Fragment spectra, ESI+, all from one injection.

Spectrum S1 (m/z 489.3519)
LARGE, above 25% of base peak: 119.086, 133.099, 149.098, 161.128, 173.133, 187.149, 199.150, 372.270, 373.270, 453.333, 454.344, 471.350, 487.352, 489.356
Losses from the precursor: 2 H2O to 453.333. Fragments with one fitting formula: 173.133 C13H17+, 119.086 C9H11+. Formula: undetermined. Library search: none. Retention 260 s.

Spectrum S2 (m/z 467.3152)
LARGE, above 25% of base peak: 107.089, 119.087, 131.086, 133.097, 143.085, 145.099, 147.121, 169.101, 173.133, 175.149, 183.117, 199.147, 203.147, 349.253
Tentative composition C30H43O4+. Much of the strong signal is not assigned to this ion. Retention 260 s.

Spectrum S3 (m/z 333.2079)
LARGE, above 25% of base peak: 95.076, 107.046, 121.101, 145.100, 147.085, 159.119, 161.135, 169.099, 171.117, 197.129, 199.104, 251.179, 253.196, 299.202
Tentative composition C20H29O4+. A better scan would help confirm this. Much of the strong signal is not assigned to this ion. Retention 258 s.

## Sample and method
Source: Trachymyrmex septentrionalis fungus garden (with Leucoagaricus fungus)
Mass spectrometer: maXis
Study design: Fungus gardens of the ant Trachymyrmex septentrionalis were collected from colonies at several sites and extracted with dichloromethane-methanol. The study is a survey of fungus garden chemistry by LC-MS/MS, with solvent blanks and standard mixes as controls.
Material: fungus garden
Extract: dichloromethane-methanol 2:1
Health: healthy
Setting: North Carolina (colony collection site)
Method: UPLC C18 reversed phase, maXis Q-TOF, ESI positive
Latitude and longitude as deposited: 34.68 N, 78.60 W
Title: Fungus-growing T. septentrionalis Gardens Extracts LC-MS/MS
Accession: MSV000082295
